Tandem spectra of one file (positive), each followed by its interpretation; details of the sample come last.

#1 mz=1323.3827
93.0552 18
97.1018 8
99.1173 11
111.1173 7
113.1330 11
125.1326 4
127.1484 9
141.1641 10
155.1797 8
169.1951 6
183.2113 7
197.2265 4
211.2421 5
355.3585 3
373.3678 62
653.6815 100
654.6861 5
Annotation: Ion formula C86H180NO6+; adduct and structure open. Another ion of the same compound would help confirm this. tR 35.0 min.

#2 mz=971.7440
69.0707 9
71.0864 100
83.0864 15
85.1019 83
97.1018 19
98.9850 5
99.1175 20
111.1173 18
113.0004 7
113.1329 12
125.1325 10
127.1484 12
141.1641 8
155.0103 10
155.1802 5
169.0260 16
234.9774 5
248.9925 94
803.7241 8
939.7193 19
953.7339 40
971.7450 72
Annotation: Precursor loses CH4O to 939.7193. Fragments with one fitting formula: 141.1641 C10H21+, 127.1484 C9H19+, 113.1329 C8H17+, 111.1173 C8H15+, 99.1175 C7H15+, 97.1018 C7H13+, 85.1019 C6H13+, 83.0864 C6H11+. No formula scored well. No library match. tR 35.1 min.

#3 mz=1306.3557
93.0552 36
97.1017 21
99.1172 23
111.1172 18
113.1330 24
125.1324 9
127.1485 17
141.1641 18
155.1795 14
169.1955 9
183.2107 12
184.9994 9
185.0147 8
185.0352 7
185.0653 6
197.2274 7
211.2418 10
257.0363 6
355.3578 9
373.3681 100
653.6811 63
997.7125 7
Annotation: Likely formula C43H88O3 ([2M+H]+, ion C86H177O6+). Another ion of the same compound would help confirm this. tR 35.1 min.
Peaks:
  m/z 93.0552 C3H9O3+
  m/z 97.1017 C7H13+
  m/z 99.1172 C7H15+
  m/z 111.1172 C8H15+
  m/z 113.1330 C8H17+
  m/z 125.1324 C9H17+
  m/z 127.1485 C9H19+
  m/z 141.1641 C10H21+
  m/z 155.1795 C11H23+
  m/z 169.1955 C12H25+
  m/z 183.2107 C13H27+
  m/z 197.2274 C14H29+
  m/z 355.3578 C23H47O2+

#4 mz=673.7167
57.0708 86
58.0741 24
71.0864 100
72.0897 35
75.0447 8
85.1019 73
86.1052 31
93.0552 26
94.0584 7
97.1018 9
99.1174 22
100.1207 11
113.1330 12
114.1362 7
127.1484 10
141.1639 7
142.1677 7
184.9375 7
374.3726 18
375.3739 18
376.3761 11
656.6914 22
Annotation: Precursor loses NH3 to 656.6914. Fragments with one fitting formula: 127.1484 C9H19+, 113.1330 C8H17+, 99.1174 C7H15+, 97.1018 C7H13+, 93.0552 C3H9O3+, 85.1019 C6H13+, 75.0447 C3H7O2+. No formula scored well. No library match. tR 35.1 min.

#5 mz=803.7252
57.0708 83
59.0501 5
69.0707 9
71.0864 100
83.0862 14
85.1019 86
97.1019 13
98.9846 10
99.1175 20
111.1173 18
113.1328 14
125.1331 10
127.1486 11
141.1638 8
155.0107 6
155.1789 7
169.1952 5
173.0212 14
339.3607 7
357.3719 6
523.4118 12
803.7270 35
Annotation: Best ion formula, uncertain: C48H100O6P+. tR 35.1 min.
Peaks:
  m/z 57.0708 C4H9+
  m/z 59.0501 C3H7O+
  m/z 69.0707 C5H9+
  m/z 71.0864 C5H11+
  m/z 83.0862 C6H11+
  m/z 85.1019 C6H13+
  m/z 97.1019 C7H13+
  m/z 98.9846 H4O4P+
  m/z 99.1175 C7H15+
  m/z 111.1173 C8H15+
  m/z 113.1328 C8H17+
  m/z 125.1331 C9H17+
  m/z 127.1486 C9H19+
  m/z 141.1638 C10H21+
  m/z 155.0107 C3H8O5P+
  m/z 169.1952 C12H25+
  m/z 173.0212 C3H10O6P+
  m/z 803.7270 C48H100O6P+ (precursor)

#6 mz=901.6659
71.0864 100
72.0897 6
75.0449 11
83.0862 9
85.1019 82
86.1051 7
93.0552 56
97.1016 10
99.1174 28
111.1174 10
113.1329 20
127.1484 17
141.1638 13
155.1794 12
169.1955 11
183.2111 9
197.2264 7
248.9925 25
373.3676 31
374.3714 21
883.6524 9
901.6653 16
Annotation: Likely formula C47H98O11P2 ([M+H]+, ion C47H99O11P2+). tR 35.1 min.
Chance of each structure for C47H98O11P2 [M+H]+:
  0.19 PGP-Me, COP(=O)(O)OCC(O)COP(=O)(O)OCC(COCCC(C)CCCC(C)CCCC(C)CCCC(C)C)OCCC(C)CCCC(C)CCCC(C)CCCC(C)C
  0.81 not listed
Peaks:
  m/z 71.0864 C5H11+
  m/z 75.0449 C3H7O2+
  m/z 83.0862 C6H11+
  m/z 85.1019 C6H13+
  m/z 93.0552 C3H9O3+
  m/z 97.1016 C7H13+
  m/z 99.1174 C7H15+
  m/z 111.1174 C8H15+
  m/z 113.1329 C8H17+
  m/z 127.1484 C9H19+
  m/z 141.1638 C10H21+
  m/z 155.1794 C11H23+
  m/z 169.1955 C12H25+
  m/z 183.2111 C13H27+
  m/z 197.2264 C14H29+
  m/z 901.6653 C47H99O11P2+ (precursor)

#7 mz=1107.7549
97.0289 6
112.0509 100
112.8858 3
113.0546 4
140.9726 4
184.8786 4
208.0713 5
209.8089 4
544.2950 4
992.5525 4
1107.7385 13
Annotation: Fragments with one fitting formula: 112.0509 C4H6N3O+, 97.0289 C5H5O2+. No formula scored well. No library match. tR 35.1 min.

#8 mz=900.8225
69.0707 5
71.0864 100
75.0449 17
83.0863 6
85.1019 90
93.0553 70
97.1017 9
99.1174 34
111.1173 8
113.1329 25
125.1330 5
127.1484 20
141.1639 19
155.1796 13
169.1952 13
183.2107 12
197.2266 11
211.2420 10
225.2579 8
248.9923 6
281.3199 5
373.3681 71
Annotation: Fragments with one fitting formula: 127.1484 C9H19+, 125.1330 C9H17+, 113.1329 C8H17+, 111.1173 C8H15+, 99.1174 C7H15+, 97.1017 C7H13+, 93.0553 C3H9O3+, 85.1019 C6H13+, 83.0863 C6H11+, 75.0449 C3H7O2+, 69.0707 C5H9+. No formula scored well. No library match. tR 35.1 min.

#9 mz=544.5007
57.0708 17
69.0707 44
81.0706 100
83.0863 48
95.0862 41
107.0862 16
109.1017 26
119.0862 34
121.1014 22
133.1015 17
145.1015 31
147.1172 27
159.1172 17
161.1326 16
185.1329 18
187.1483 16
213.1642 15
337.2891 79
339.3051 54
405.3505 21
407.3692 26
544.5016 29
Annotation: Fragments with one fitting formula: 159.1172 C12H15+, 147.1172 C11H15+, 145.1015 C11H13+, 133.1015 C10H13+, 121.1014 C9H13+, 119.0862 C9H11+, 109.1017 C8H13+, 107.0862 C8H11+, 95.0862 C7H11+, 83.0863 C6H11+, 81.0706 C6H9+. No formula scored well. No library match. tR 35.1 min.

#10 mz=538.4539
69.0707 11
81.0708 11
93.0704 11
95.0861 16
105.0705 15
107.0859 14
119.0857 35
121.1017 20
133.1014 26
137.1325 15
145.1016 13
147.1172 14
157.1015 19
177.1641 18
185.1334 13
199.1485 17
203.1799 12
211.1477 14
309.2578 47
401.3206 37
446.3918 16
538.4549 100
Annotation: Fragments with one fitting formula: 157.1015 C12H13+, 147.1172 C11H15+, 145.1016 C11H13+, 133.1014 C10H13+, 121.1017 C9H13+, 119.0857 C9H11+, 107.0859 C8H11+, 105.0705 C8H9+, 95.0861 C7H11+, 93.0704 C7H9+, 81.0708 C6H9+. No formula scored well. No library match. tR 35.2 min.

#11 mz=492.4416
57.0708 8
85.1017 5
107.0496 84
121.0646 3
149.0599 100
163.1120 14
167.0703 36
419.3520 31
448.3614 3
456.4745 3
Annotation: [M+NH4]+ of C31H54O3; a weak lead is octadecyl 3-(3-tert-butyl-4-hydroxyphenyl)propanoate, CCCCCCCCCCCCCCCCCCOC(=O)CCc1ccc(O)c(C(C)(C)C)c1 or something close to it. Class: Fatty Acyls. tR 35.2 min.
Chance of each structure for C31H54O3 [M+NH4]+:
  0.41 octadecyl 3-(3-tert-butyl-4-hydroxyphenyl)propanoate, CCCCCCCCCCCCCCCCCCOC(=O)CCc1ccc(O)c(C(C)(C)C)c1
  0.04 tetradecyl 3-(3,5-ditert-butyl-4-hydroxyphenyl)propanoate, CCCCCCCCCCCCCCOC(=O)CCc1cc(C(C)(C)C)c(O)c(C(C)(C)C)c1
  0.55 not listed
Peaks:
  m/z 57.0708 C4H9+
  m/z 85.1017 C6H13+
  m/z 107.0496 C7H7O+
  m/z 149.0599 C9H9O2+
  m/z 163.1120 C11H15O+
  m/z 167.0703 C9H11O3+

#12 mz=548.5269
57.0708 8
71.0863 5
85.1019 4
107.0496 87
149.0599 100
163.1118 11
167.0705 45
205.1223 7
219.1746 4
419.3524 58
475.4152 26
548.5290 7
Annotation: Fragments with one fitting formula: 107.0496 C7H7O+, 71.0863 C5H11+. No formula scored well. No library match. tR 35.3 min.

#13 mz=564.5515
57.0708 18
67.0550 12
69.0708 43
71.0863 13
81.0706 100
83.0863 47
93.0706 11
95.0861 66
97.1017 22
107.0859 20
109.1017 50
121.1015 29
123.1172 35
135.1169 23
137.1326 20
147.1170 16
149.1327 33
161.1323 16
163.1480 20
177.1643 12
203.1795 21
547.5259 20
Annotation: Best ion formula, uncertain: C40H70N+. tR 35.3 min.
Peaks:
  m/z 57.0708 C4H9+
  m/z 67.0550 C5H7+
  m/z 69.0708 C5H9+
  m/z 71.0863 C5H11+
  m/z 81.0706 C6H9+
  m/z 83.0863 C6H11+
  m/z 93.0706 C7H9+
  m/z 95.0861 C7H11+
  m/z 97.1017 C7H13+
  m/z 107.0859 C8H11+
  m/z 109.1017 C8H13+
  m/z 121.1015 C9H13+
  m/z 123.1172 C9H15+
  m/z 135.1169 C10H15+
  m/z 137.1326 C10H17+
  m/z 147.1170 C11H15+
  m/z 149.1327 C11H17+
  m/z 161.1323 C12H17+
  m/z 163.1480 C12H19+
  m/z 177.1643 C13H21+
  m/z 203.1795 C15H23+
  m/z 547.5259 C40H67+ loss of NH3

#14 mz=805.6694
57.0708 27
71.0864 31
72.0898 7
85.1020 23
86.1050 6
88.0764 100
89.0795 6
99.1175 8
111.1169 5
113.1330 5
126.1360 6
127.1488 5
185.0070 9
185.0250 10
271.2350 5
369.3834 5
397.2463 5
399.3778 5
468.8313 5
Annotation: Fragments with one fitting formula: 113.1330 C8H17+, 99.1175 C7H15+, 88.0764 C4H10NO+, 85.1020 C6H13+. No formula scored well. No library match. tR 35.4 min.

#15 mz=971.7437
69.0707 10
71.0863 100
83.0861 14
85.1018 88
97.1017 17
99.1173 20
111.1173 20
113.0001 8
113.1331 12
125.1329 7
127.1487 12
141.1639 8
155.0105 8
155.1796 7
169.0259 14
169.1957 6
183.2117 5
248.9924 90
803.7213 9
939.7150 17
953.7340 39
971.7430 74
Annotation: Fragments with one fitting formula: 169.1957 C12H25+, 127.1487 C9H19+, 125.1329 C9H17+, 113.1331 C8H17+, 111.1173 C8H15+, 99.1173 C7H15+, 97.1017 C7H13+, 85.1018 C6H13+, 83.0861 C6H11+, 71.0863 C5H11+, 69.0707 C5H9+. No formula scored well. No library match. tR 35.4 min.

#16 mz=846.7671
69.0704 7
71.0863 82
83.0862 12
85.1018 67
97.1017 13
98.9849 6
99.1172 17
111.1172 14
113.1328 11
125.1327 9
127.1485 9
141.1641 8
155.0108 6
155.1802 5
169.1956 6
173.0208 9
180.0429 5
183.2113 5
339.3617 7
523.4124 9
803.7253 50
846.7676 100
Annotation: Fragments with one fitting formula: 169.1956 C12H25+, 155.1802 C11H23+, 141.1641 C10H21+, 127.1485 C9H19+, 125.1327 C9H17+, 113.1328 C8H17+, 111.1172 C8H15+, 99.1172 C7H15+, 97.1017 C7H13+, 85.1018 C6H13+, 83.0862 C6H11+, 71.0863 C5H11+, 69.0704 C5H9+. No formula scored well. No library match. tR 35.4 min.

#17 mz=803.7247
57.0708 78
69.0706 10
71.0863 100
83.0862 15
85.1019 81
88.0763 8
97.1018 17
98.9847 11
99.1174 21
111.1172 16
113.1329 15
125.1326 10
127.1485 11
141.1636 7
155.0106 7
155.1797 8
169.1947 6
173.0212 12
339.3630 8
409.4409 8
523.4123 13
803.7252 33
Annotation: Best ion formula, uncertain: C48H100O6P+. tR 35.5 min.
Peaks:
  m/z 57.0708 C4H9+
  m/z 69.0706 C5H9+
  m/z 71.0863 C5H11+
  m/z 83.0862 C6H11+
  m/z 85.1019 C6H13+
  m/z 97.1018 C7H13+
  m/z 98.9847 H4O4P+
  m/z 99.1174 C7H15+
  m/z 111.1172 C8H15+
  m/z 113.1329 C8H17+
  m/z 125.1326 C9H17+
  m/z 127.1485 C9H19+
  m/z 141.1636 C10H21+
  m/z 155.0106 C3H8O5P+
  m/z 155.1797 C11H23+
  m/z 173.0212 C3H10O6P+
  m/z 339.3630 C23H47O+
  m/z 803.7252 C48H100O6P+ (precursor)

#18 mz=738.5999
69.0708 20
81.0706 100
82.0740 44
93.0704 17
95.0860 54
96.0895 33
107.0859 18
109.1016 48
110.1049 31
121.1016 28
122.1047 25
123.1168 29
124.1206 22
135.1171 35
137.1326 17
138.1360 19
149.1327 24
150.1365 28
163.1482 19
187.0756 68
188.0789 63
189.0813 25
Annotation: Fragments with one fitting formula: 137.1326 C10H17+, 135.1171 C10H15+, 121.1016 C9H13+, 109.1016 C8H13+, 107.0859 C8H11+, 95.0860 C7H11+, 93.0704 C7H9+, 81.0706 C6H9+. No formula scored well. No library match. tR 35.5 min.

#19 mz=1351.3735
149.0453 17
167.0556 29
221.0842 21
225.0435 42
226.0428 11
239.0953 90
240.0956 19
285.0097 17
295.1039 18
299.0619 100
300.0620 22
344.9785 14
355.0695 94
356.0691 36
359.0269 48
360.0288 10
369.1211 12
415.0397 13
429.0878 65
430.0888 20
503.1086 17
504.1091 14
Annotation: Likely siloxane background ion. tR 35.5 min.

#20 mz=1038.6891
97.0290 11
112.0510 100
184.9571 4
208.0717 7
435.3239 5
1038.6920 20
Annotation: [M+H]+ of C52H101N3O13P2; a weak lead is CDP-2,3-bis-O-(phytanyl)-glycerol, CC(C)CCCC(C)CCCC(C)CCCC(C)CCOCC(COP(=O)(O)OP(=O)(O)OCC1OC(n2ccc(N)nc2=O)C(O)C1O)OCCC(C)CCCC(C)CCCC(C)CCCC(C)C or something close to it. tR 35.5 min.
Chance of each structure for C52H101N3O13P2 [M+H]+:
  0.29 CDP-2,3-bis-O-(phytanyl)-glycerol, CC(C)CCCC(C)CCCC(C)CCCC(C)CCOCC(COP(=O)(O)OP(=O)(O)OCC1OC(n2ccc(N)nc2=O)C(O)C1O)OCCC(C)CCCC(C)CCCC(C)CCCC(C)C
  0.71 not listed
Peaks:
  m/z 97.0290 C5H5O2+
  m/z 112.0510 C4H6N3O+
  m/z 208.0717 C9H10N3O3+
  m/z 435.3239 C25H43N2O4+
  m/z 1038.6920 C52H102N3O13P2+ (precursor)

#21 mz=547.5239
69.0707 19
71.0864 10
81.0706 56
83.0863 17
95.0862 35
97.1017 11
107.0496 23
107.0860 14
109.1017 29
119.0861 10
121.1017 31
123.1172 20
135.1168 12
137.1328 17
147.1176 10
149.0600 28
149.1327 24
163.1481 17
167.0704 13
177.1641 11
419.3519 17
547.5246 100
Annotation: Best ion formula, uncertain: C40H67+. Another ion of the same compound would help confirm this. tR 35.5 min.
Peaks:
  m/z 69.0707 C5H9+
  m/z 71.0864 C5H11+
  m/z 81.0706 C6H9+
  m/z 83.0863 C6H11+
  m/z 95.0862 C7H11+
  m/z 97.1017 C7H13+
  m/z 107.0860 C8H11+
  m/z 109.1017 C8H13+
  m/z 119.0861 C9H11+
  m/z 121.1017 C9H13+
  m/z 123.1172 C9H15+
  m/z 135.1168 C10H15+
  m/z 137.1328 C10H17+
  m/z 147.1176 C11H15+
  m/z 149.1327 C11H17+
  m/z 163.1481 C12H19+
  m/z 177.1641 C13H21+
  m/z 547.5246 C40H67+ (precursor)

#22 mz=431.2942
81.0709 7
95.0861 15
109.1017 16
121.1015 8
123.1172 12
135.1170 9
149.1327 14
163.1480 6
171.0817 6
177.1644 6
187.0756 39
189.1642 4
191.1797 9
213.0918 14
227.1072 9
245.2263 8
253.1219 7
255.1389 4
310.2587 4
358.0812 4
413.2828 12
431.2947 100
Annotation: [M+H]+ of C30H38O2; a weak lead is CC=CCCC(C)=CCCC(C)=CCCC(C)=CCC1=C(C)C(=O)c2ccccc2C1=O or something close to it. Class: Prenol lipids. tR 35.6 min.
Peaks:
  m/z 81.0709 C6H9+
  m/z 95.0861 C7H11+
  m/z 109.1017 C8H13+
  m/z 121.1015 C9H13+
  m/z 123.1172 C9H15+
  m/z 135.1170 C10H15+
  m/z 149.1327 C11H17+
  m/z 163.1480 C12H19+
  m/z 171.0817 C12H11O+
  m/z 177.1644 C13H21+
  m/z 187.0756 C12H11O2+
  m/z 189.1642 C14H21+
  m/z 191.1797 C14H23+
  m/z 213.0918 C14H13O2+
  m/z 227.1072 C15H15O2+
  m/z 255.1389 C17H19O2+ loss of C13H20
  m/z 431.2947 C30H39O2+ (precursor)

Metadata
Organism or sample type: Halapricum desulfurican
Acquired on: Q Exactive
Strain: HSR12-1
Material: archaeal cells, intact polar lipids
Project: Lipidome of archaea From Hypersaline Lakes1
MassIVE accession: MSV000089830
